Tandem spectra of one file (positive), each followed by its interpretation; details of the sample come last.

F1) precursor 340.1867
- 70.0658 | 36 C4H8N+
- 72.0813 | 4
- 84.0449 | 9 C4H6NO+
- 86.0970 | 33 C5H12N+
- 88.0397 | 2
- 116.0709 | 100 C5H10NO2+
- 120.0810 | 3
- 129.0660 | 2
- 141.0659 | 2
- 197.1286 | 18 C10H17N2O2+ loss of C6H9NO3
Which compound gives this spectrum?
Tentatively CCC(C)C(NC(=O)C1CCC(=O)N1)C(=O)N1CCCC1C(=O)O or a related isomer (C16H25N3O5, [M+H]+). (p = 0.60). RT 302 s.
Candidates for C16H25N3O5 [M+H]+, with the chance of each: CCC(C)C(NC(=O)C1CCC(=O)N1)C(=O)N1CCCC1C(=O)O 60% | CC(C)CC(NC(=O)C1CCC(=O)N1)C(=O)N1CCCC1C(=O)O 11% | something else 29%

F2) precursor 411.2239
- 57.9885 | 4
- 70.0657 | 64 C4H8N+
- 72.0814 | 100 C4H10N+
- 84.0449 | 17 C4H6NO+
- 84.0810 | 3
- 86.0969 | 87 C5H12N+
- 116.0709 | 7 C5H10NO2+
- 120.0810 | 6 C8H10N+
- 132.1021 | 48 C6H14NO2+
- 157.1334 | 18 C8H17N2O+
- 171.1493 | 64 C9H19N2O+
- 181.0969 | 32 C9H13N2O2+
- 185.1642 | 9
- 199.1441 | 82 C10H19N2O2+
- 203.1387 | 30 C9H19N2O3+
- 209.0924 | 20 C10H13N2O3+
- 213.1592 | 6
- 298.2130 | 8 C15H28N3O3+ loss of C4H3NO3
- 306.3274 | 3
Identity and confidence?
Ion formula probably C19H31N4O6+. This ion alone may not settle the call. (p = 0.85). RT 298 s.

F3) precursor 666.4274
- 57.0344 | 3
- 70.0657 | 29
- 71.0691 | 3
- 72.0815 | 3
- 83.0502 | 2
- 84.0813 | 5
- 86.0970 | 6
- 87.0446 | 10 C4H7O2+
- 89.0602 | 100 C4H9O2+
- 101.0602 | 9 C5H9O2+
- 107.0706 | 3
- 120.0813 | 3
- 129.1024 | 7
- 133.0860 | 61 C6H13O3+
- 136.0765 | 3
- 145.0869 | 7 C7H13O3+
- 177.1125 | 13 C8H17O4+
- 189.1122 | 3
- 279.1340 | 13
- 280.1383 | 9
- 303.3326 | 3
- 370.1972 | 2
Best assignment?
Ion formula probably C29H64NO15+. Likely class: Organooxygen compounds. (p = 0.83). RT 299 s.

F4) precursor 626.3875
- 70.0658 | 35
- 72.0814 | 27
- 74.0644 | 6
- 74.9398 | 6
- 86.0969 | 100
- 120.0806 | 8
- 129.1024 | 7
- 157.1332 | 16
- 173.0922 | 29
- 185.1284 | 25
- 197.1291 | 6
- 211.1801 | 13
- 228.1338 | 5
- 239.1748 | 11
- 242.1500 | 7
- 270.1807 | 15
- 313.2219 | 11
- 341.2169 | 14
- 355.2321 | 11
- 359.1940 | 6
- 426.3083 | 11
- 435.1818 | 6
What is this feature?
Small ions: 173.0922 C7H13N2O3+, 129.1024 C6H13N2O+, 86.0969 C5H12N+, 72.0814 C4H10N+, 70.0658 C4H8N+. Possible markers: 86.0969 (leucine or isoleucine immonium), 70.0658 (proline immonium). RT 297 s.

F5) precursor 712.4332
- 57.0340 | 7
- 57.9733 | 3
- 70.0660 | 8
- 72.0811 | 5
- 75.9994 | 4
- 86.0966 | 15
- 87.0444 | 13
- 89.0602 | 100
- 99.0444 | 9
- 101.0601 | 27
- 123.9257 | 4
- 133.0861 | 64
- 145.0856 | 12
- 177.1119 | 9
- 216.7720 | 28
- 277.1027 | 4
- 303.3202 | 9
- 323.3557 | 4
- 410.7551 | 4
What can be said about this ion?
Small ions: 133.0861 C6H13O3+, 101.0601 C5H9O2+, 99.0444 C5H7O2+, 89.0602 C4H9O2+, 87.0444 C4H7O2+, 86.0966 C5H12N+, 72.0811 C4H10N+, 57.0340 C3H5O+. Possible markers: 133.0861 (polyethylene glycol unit), 89.0602 (polyethylene glycol unit). RT 297 s.

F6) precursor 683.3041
- 60.0451 | 4
- 72.0814 | 26 C4H10N+
- 85.0402 | 4 C3H5N2O+
- 86.0967 | 5 C5H12N+
- 115.0504 | 30 C4H7N2O2+
- 130.0654 | 12 C9H8N+
- 132.0810 | 31 C9H10N+
- 136.0758 | 99 C8H10NO+
- 148.0602 | 8 C5H10NO4+
- 158.0834 | 4
- 159.0910 | 8
- 183.0914 | 5 C12H11N2+
- 187.0867 | 49 C11H11N2O+
- 229.0965 | 4
- 235.1443 | 39 C13H19N2O2+
- 246.1237 | 73 C13H16N3O2+
- 247.1291 | 9
- 263.1389 | 15 C14H19N2O3+
- 274.1186 | 100 C14H16N3O3+
- 303.3198 | 7
- 320.1227 | 6
- 437.1830 | 17
Identity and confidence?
Ion formula probably C33H43N6O10+. (p = 0.58). RT 303 s.

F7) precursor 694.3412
- 57.0706 | 11 C4H9+
- 72.0814 | 58 C4H10N+
- 74.0970 | 100 C4H12N+
- 86.0969 | 42 C5H12N+
- 89.0603 | 19 C4H9O2+
- 120.0810 | 100 C8H10N+
- 133.0608 | 26 C4H9N2O3+
- 133.0858 | 13 C6H13O3+
- 169.0968 | 8 C8H13N2O2+
- 173.1286 | 22 C8H17N2O2+
- 187.1075 | 12 C8H15N2O3+
- 201.1232 | 11 C9H17N2O3+
- 215.1029 | 30 C9H15N2O4+
- 216.9755 | 11
- 217.0967 | 9
- 235.1079 | 25 C12H15N2O3+
- 246.1442 | 8
- 263.1026 | 6 C13H15N2O4+
- 332.1239 | 20 C14H16N6O4+•
- 350.1357 | 7 C16H20N3O6+
- 362.1708 | 7
- 431.1920 | 10 C20H31O10+
Annotation?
Likely formula C31H47N7O11 ([M+H]+, ion C31H48N7O11+). This scan alone may not settle the call. (p = 0.85). RT 302 s.
Candidates for C31H47N7O11 [M+H]+, with the chance of each: CCC(C)C(NC(=O)C1CCCN1C(=O)C(CCC(=O)O)NC(=O)C(CCC(N)=O)NC(=O)C1CCC(=O)N1)C(=O)N1CCCC1C(=O)O (in silico) 7% | CC(C)CC(NC(=O)C1CCCN1C(=O)C(CCC(=O)O)NC(=O)C(CCC(N)=O)NC(=O)C1CCC(=O)N1)C(=O)N1CCCC1C(=O)O (in silico) 3% | something else 90%

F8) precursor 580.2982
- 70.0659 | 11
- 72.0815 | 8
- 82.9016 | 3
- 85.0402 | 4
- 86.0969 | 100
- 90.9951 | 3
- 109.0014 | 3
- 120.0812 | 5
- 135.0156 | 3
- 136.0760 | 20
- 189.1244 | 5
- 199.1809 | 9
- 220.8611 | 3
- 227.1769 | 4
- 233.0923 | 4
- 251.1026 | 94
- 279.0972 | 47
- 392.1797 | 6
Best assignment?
Small ions: 136.0760 C8H10NO+, 120.0812 C8H10N+, 86.0969 C5H12N+. Possible markers: 136.0760 (tyrosine immonium), 86.0969 (leucine or isoleucine immonium). RT 301 s.

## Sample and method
Species: Leptolyngbya boryana PCC 6306
Mass spectrometer: Q Exactive HF
Run details: material: culture supernatant; extract: solid phase extraction; setting: shaking flask culture
Title: Non-targeted metabolomics with extracts of 20 cyanobacterial strains - contribution to microbeMASST
Repository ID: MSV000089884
